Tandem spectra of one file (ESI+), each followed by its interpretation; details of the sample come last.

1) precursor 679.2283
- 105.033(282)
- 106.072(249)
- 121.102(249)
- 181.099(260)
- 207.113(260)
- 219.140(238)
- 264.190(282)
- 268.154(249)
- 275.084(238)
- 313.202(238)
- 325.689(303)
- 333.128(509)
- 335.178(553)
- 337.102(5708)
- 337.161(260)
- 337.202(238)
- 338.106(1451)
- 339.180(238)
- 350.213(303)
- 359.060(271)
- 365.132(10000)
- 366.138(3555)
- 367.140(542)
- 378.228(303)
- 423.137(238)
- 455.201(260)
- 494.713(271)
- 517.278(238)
Tentative composition C34H40NaO13+. Another ion of the same compound would help confirm this. It comes off at 3.7 min.

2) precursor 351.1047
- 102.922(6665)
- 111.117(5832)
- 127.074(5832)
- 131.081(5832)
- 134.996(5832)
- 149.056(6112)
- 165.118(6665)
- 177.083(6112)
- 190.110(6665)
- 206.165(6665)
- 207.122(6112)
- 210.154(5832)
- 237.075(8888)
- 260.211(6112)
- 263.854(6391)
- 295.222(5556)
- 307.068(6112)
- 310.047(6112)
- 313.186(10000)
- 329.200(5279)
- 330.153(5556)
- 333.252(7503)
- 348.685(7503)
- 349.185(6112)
Tentative composition C16H16N4NaO4+. Another ion of the same compound would help confirm this. It comes off at 5.7 min.

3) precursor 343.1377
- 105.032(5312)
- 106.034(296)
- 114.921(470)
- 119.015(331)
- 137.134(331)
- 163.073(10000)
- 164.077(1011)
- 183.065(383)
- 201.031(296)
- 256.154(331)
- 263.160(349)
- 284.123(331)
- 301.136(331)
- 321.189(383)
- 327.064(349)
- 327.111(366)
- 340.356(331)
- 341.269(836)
Tentative composition C16H23O8+. It comes off at 7.0 min.
Fragment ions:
105.032: C7H5O+
163.073: C10H11O2+
Chance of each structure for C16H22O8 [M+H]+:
O=C(OCCCOC1OC(CO)C(O)C(O)C1O)c1ccccc1 (in silico) (10%)
none of these (90%)

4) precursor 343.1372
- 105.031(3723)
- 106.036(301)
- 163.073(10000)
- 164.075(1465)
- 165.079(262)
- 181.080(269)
Tentative composition C16H23O8+. Another ion of the same compound would help confirm this. It comes off at 1.5 min.
Fragment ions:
105.031: C7H5O+
163.073: C10H11O2+

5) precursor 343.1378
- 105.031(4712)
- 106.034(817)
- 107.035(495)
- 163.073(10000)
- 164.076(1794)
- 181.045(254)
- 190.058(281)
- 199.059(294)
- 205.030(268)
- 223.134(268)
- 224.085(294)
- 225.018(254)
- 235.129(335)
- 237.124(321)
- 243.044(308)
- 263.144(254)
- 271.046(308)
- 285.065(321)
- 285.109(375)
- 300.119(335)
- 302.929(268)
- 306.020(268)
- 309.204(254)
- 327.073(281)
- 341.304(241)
Tentative composition C16H23O8+. Another ion of the same compound would help confirm this. It comes off at 2.5 min.
Fragment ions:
105.031: C7H5O+
163.073: C10H11O2+

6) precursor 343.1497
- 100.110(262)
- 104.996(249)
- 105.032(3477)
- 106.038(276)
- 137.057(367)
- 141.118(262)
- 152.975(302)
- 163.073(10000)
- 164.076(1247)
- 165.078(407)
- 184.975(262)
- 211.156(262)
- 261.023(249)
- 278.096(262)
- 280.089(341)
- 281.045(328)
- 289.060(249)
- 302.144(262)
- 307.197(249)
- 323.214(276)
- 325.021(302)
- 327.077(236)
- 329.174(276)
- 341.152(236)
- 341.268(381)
[M+H]+ of C20H22O5; a weak lead is Di(propylene glycol) dibenzoate, CC(COCC(C)OC(=O)c1ccccc1)OC(=O)c1ccccc1 or something close to it. A better scan would help confirm this. It comes off at 1.7 min.
Fragment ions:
105.032: C7H5O+
163.073: C10H11O2+
Chance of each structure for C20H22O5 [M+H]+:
Di(propylene glycol) dibenzoate, CC(COCC(C)OC(=O)c1ccccc1)OC(=O)c1ccccc1 (42%)
2-(2-benzoyloxypropoxy)propyl benzoate, CC(COC(=O)c1ccccc1)OCC(C)OC(=O)c1ccccc1 (14%)
3-(3-benzoyloxypropoxy)propyl benzoate, O=C(OCCCOCCCOC(=O)c1ccccc1)c1ccccc1 (5%)
2-(1-benzoyloxypropan-2-yloxy)propyl benzoate, CC(COC(=O)c1ccccc1)OC(C)COC(=O)c1ccccc1 (4%)
none of these (35%)

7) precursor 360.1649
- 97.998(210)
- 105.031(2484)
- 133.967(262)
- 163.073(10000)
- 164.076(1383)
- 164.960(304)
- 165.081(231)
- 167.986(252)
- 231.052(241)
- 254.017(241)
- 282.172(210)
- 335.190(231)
Ion C16H26NO8+, likely [M+NH4]+ of C16H22O8; structure open. A better scan would help confirm this. It comes off at 1.8 min.
Fragment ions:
105.031: C7H5O+
163.073: C10H11O2+

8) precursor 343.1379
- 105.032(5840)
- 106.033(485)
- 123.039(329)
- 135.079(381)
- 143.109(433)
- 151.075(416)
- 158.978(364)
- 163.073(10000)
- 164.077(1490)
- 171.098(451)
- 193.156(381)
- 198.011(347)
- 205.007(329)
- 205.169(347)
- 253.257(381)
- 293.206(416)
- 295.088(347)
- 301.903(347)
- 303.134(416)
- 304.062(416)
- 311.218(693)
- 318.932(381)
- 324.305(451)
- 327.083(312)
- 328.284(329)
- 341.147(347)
Tentative composition C16H23O8+. Another ion of the same compound would help confirm this. It comes off at 5.3 min.
Fragment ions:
105.032: C7H5O+
151.075: C9H11O2+
163.073: C10H11O2+

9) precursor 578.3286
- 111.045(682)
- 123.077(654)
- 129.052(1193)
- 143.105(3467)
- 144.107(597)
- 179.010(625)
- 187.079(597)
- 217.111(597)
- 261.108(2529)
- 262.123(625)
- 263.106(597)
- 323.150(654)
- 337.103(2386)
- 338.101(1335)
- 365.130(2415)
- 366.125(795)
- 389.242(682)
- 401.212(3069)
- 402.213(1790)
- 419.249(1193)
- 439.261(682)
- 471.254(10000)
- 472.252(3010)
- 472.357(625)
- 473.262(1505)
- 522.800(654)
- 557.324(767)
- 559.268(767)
Tentative composition C38H44NO4+. Another ion of the same compound would help confirm this. It comes off at 5.5 min.
Fragment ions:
143.105: C8H15O2+
261.108: C15H17O4+
262.123: C18H16NO+
263.106: C18H15O2+
389.242: C27H33O2+
439.261: C31H35O2+
471.254: C31H35O4+

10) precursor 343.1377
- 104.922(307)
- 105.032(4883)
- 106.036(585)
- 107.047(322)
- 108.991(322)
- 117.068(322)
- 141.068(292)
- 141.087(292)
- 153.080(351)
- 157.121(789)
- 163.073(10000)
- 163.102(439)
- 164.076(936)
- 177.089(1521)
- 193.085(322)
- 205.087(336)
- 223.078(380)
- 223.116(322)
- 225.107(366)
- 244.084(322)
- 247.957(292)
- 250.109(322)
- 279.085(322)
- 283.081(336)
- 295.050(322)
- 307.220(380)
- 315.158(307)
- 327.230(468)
Tentative composition C16H23O8+. It comes off at 4.4 min.
Fragment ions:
105.032: C7H5O+
157.121: C9H17O2+
163.073: C10H11O2+
177.089: C11H13O2+
Chance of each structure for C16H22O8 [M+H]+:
O=C(OCCCOC1OC(CO)C(O)C(O)C1O)c1ccccc1 (in silico) (10%)
none of these (90%)

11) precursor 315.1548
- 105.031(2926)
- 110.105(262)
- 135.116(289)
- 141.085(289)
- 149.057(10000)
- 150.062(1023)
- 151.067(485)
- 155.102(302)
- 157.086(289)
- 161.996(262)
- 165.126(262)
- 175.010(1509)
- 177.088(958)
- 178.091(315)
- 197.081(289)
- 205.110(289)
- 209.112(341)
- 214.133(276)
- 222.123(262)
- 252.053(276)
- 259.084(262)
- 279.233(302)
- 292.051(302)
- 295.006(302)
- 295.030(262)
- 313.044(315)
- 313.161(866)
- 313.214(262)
Tentative composition C17H24NaO4+. It comes off at 6.0 min.
Chance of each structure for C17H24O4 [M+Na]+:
2-octanoyloxyethyl benzoate, CCCCCCCC(=O)OCCOC(=O)c1ccccc1 (19%)
2-(2-ethylhexanoyloxy)ethyl benzoate, CCCCC(CC)C(=O)OCCOC(=O)c1ccccc1 (5%)
none of these (76%)

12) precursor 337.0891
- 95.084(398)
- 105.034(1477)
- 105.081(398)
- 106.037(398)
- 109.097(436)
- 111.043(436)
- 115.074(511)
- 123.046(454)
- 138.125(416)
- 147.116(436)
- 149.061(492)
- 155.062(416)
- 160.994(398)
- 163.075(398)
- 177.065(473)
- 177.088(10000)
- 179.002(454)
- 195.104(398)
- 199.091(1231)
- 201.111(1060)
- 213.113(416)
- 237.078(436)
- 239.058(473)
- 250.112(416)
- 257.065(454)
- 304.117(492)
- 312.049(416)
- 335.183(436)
Tentative composition C14H18NaO8+. This spectrum alone may not be enough to confirm it. It comes off at 4.7 min.
Fragment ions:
105.034: C7H5O+
111.043: C6H7O2+
115.074: C6H11O2+
149.061: C9H9O2+
201.111: C10H17O4+
213.113: C11H17O4+
257.065: C11H13O7+

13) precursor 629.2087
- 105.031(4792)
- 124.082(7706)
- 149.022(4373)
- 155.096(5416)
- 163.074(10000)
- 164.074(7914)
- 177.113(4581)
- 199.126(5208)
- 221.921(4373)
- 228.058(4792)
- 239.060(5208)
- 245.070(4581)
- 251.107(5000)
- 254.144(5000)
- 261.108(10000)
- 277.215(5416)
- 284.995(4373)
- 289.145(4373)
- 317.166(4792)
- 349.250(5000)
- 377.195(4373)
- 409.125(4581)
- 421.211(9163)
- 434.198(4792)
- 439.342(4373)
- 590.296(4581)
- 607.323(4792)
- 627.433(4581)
Tentative composition C26H38NaO16+. Another ion of the same compound would help confirm this. It comes off at 7.0 min.

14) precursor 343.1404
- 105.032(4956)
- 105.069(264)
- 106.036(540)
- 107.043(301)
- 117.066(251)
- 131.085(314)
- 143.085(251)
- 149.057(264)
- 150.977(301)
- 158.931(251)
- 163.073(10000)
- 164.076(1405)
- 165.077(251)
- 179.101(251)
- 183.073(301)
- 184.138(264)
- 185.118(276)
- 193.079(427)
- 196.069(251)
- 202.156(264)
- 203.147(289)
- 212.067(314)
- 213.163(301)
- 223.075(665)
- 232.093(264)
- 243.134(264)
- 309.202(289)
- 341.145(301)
Tentative composition C16H23O8+. It comes off at 4.2 min.
Fragment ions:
105.032: C7H5O+
163.073: C10H11O2+
223.075: C15H11O2+
Chance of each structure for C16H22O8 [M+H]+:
O=C(OCCCOC1OC(CO)C(O)C(O)C1O)c1ccccc1 (in silico) (10%)
none of these (90%)

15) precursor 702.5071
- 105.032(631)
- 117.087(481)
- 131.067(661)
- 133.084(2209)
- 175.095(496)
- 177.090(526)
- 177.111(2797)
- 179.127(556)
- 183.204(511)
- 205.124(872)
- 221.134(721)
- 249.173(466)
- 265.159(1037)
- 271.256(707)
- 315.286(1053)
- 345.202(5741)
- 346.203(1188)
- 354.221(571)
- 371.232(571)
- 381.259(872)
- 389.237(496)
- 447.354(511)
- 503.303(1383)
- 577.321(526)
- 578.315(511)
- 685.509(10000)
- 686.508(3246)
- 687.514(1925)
Tentative composition C38H73NO8P+. This spectrum alone may not be enough to confirm it. It comes off at 6.7 min.

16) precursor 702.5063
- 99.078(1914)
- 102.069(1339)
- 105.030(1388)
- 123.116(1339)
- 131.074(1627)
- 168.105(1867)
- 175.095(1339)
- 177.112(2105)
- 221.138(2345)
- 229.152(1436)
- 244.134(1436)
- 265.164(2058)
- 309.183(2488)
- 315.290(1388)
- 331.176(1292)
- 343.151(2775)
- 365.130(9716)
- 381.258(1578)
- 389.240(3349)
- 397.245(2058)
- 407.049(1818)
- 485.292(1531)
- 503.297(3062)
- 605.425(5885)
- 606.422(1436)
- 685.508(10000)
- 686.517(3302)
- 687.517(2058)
Tentative composition C38H73NO8P+. This spectrum alone may not be enough to confirm it. It comes off at 6.6 min.
Fragment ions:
123.116: C9H15+
175.095: C8H15O4+
244.134: C15H18NO2+
315.290: C19H39O3+
389.240: C20H38O5P+
397.245: C22H38O4P+
606.422: C35H61NO5P+

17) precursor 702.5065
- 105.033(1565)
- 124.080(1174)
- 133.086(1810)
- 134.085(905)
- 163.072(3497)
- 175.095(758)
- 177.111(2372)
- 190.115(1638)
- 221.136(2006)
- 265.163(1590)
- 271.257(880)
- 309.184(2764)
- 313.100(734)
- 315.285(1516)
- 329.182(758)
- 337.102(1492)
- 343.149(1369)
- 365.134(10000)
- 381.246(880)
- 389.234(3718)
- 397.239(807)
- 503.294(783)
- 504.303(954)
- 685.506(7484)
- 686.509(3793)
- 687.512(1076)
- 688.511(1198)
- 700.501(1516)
Tentative composition C38H73NO8P+. This spectrum alone may not be enough to confirm it. It comes off at 6.6 min.
Fragment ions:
105.033: C7H5O+
175.095: C8H15O4+
315.285: C19H39O3+
504.303: C25H47NO7P+

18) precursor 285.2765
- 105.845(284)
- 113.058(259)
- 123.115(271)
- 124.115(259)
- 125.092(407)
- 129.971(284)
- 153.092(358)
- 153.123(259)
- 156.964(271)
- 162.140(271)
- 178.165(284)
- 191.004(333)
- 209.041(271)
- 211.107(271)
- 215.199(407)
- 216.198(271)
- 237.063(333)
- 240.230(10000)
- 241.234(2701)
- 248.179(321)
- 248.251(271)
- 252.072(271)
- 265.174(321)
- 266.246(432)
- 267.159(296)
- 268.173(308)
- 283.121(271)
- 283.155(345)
Tentative composition C18H37O2+. A better scan would help confirm this. It comes off at 4.5 min.

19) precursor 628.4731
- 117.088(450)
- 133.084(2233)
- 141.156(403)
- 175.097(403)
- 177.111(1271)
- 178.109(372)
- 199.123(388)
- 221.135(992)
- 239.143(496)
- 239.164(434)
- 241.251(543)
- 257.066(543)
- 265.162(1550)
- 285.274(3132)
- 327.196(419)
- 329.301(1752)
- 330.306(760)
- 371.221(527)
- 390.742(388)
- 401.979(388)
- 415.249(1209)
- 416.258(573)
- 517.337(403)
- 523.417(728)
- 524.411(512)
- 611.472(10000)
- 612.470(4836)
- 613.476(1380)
Tentative composition C34H66N3O5S+. It comes off at 7.3 min.
Fragment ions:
239.164: C14H23O3+
241.251: C16H33O+
265.162: C16H25OS+
329.301: C20H41O3+
371.221: C20H35O4S+
415.249: C22H39O5S+
416.258: C20H38N3O4S+
Chance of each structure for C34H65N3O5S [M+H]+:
Squalamine, CC(C)C(CCC(C)C1CCC2C3C(O)CC4CC(NCCCNCCCCN)CCC4(C)C3CCC12C)OS(=O)(=O)O (36%)
none of these (64%)

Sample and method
Sample origin: Homo sapiens
Acquired on: maXis
Preparation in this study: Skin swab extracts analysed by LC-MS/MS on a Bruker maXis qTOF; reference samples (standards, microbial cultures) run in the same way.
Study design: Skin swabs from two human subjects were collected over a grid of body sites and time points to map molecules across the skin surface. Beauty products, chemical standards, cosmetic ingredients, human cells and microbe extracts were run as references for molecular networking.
Material: skin swab
Data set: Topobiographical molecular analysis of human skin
